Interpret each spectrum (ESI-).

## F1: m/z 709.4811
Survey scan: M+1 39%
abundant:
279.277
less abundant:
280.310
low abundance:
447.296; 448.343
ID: Best ion formula, uncertain: C40H70O8P-. A better scan would help confirm this. Some main peaks are unassigned, so the spectrum may be mixed. RT 5816 s. CE 35.

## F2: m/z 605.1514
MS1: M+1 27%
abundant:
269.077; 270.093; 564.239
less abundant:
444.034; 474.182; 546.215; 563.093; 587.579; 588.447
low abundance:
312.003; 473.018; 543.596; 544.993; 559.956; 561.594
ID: Best ion formula, uncertain: C28H29O15-. A better scan would help confirm this. Some main peaks are unassigned, so the spectrum may be mixed. RT 5817 s. CE 35.

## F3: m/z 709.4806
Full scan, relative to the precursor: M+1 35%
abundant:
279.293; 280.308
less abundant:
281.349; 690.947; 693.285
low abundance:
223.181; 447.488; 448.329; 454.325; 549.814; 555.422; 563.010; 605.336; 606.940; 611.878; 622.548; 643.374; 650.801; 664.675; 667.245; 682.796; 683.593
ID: Best ion formula, uncertain: C40H70O8P-. A better scan would help confirm this. Some main peaks are unassigned, so the spectrum may be mixed. RT 5826 s. CE 35.

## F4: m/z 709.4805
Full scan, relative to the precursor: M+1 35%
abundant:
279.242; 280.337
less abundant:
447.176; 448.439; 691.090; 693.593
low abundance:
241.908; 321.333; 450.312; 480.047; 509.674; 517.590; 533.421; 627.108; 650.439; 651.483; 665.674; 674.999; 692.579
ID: Best ion formula, uncertain: C40H70O8P-. A better scan would help confirm this. Some main peaks are unassigned, so the spectrum may be mixed. RT 5828 s. CE 35.

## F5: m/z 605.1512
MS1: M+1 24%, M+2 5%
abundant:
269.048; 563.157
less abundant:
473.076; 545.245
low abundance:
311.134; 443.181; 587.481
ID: Best ion formula, uncertain: C28H29O15-. A better scan would help confirm this. RT 5837 s. CE 35.

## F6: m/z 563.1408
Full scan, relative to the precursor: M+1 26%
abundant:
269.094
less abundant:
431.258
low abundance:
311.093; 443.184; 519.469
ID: The ion is C26H27O14-. A better scan would help confirm this. Some main peaks are unassigned, so the spectrum may be mixed. RT 5840 s. CE 35.

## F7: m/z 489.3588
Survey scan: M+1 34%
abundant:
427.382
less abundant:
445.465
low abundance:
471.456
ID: Best ion formula, uncertain: C30H49O5-. A better scan would help confirm this. Some main peaks are unassigned, so the spectrum may be mixed. RT 5841 s. CE 35.

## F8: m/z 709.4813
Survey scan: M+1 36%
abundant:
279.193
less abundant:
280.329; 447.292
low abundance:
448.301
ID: Best ion formula, uncertain: C40H70O8P-. A better scan would help confirm this. Some main peaks are unassigned, so the spectrum may be mixed. RT 5848 s. CE 35.

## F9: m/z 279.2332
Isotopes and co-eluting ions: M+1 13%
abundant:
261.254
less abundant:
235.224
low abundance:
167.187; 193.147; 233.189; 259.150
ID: Best ion formula, uncertain: C18H31O2-. Some main peaks are unassigned, so the spectrum may be mixed. RT 5849 s. CE 35.

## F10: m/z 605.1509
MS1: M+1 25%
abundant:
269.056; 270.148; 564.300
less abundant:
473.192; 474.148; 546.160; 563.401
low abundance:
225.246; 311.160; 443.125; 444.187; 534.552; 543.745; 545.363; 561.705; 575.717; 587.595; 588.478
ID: Best ion formula, uncertain: C28H29O15-. A better scan would help confirm this. Some main peaks are unassigned, so the spectrum may be mixed. RT 5852 s. CE 35.

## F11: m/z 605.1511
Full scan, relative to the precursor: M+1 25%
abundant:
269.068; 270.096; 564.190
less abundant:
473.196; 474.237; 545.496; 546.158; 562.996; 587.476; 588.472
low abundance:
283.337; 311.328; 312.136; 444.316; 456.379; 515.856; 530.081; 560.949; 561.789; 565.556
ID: Best ion formula, uncertain: C28H29O15-. Some main peaks are unassigned, so the spectrum may be mixed. RT 5855 s. CE 35.

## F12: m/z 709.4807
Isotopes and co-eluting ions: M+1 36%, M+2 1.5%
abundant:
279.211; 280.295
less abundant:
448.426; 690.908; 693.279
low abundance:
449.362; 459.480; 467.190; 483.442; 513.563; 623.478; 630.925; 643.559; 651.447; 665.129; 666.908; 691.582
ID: Best ion formula, uncertain: C40H70O8P-. A better scan would help confirm this. Some main peaks are unassigned, so the spectrum may be mixed. RT 5867 s. CE 35.

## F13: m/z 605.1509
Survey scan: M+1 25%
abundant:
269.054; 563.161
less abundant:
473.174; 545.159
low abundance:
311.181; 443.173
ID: Best ion formula, uncertain: C28H29O15-. A better scan would help confirm this. Some main peaks are unassigned, so the spectrum may be mixed. RT 5868 s. CE 35.

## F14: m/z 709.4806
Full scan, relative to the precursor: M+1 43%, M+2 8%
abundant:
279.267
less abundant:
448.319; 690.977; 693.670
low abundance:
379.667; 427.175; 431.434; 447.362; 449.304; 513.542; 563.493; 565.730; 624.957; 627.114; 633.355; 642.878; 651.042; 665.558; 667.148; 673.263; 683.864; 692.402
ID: Best ion formula, uncertain: C40H70O8P-. A better scan would help confirm this. RT 5873 s. CE 35.

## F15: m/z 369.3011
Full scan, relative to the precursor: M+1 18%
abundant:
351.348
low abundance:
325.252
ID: Best ion formula, uncertain: C22H41O4-. Some main peaks are unassigned, so the spectrum may be mixed. RT 5874 s. CE 35.

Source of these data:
Listed for the study as a whole: Petroselinum crispum, blank sample
Instrument: LTQ-FT (Thermo Fisher Scientific)
This injection: tissue: shoot; organism: Petroselinum crispum; treatment: greenhouse grown, 15N labeled; cultivar: Paramount
Data set: LC-MS analysis of parsley
Repository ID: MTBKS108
